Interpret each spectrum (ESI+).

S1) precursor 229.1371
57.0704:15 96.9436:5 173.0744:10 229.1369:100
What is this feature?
Ion formula probably C11H21N2OS+. Observed at 0.6 min.
Fragment ions: 57.0704: C4H9+ | 173.0744: C7H13N2OS+ | 229.1369: precursor
Candidates for C11H20N2OS [M+H]+, with the chance of each: 5-butyl-2-tert-butylimino-1,3-thiazolidin-4-one, CCCCC1SC(=NC(C)(C)C)NC1=O, p=0.26 | not listed, p=0.74

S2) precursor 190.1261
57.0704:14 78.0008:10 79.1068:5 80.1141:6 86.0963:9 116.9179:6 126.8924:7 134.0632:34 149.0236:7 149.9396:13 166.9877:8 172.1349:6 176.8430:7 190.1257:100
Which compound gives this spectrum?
Ion formula probably C9H20NOS+. This spectrum alone may not be enough to confirm it. Observed at 0.6 min.
Fragment ions: 57.0704: C4H9+ | 78.0008: CH4NOS+ | 86.0963: C5H12N+ | 134.0632: C5H12NOS+ | 190.1257: precursor

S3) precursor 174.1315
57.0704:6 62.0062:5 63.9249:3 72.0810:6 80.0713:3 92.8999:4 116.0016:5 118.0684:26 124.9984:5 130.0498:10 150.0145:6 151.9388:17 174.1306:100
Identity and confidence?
Neutral losses: C4H8 to 118.0684. Observed at 3.7 min.

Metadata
Study organism: Homo sapiens
Acquired on: Q Exactive
Preparation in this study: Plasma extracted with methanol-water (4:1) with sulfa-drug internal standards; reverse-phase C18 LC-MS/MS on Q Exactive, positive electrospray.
Method: C18 positive mode Q Exactive
Project: ONR Primary - Human-Plasma
Keywords: GNPS, metabolomics, sleep, humans
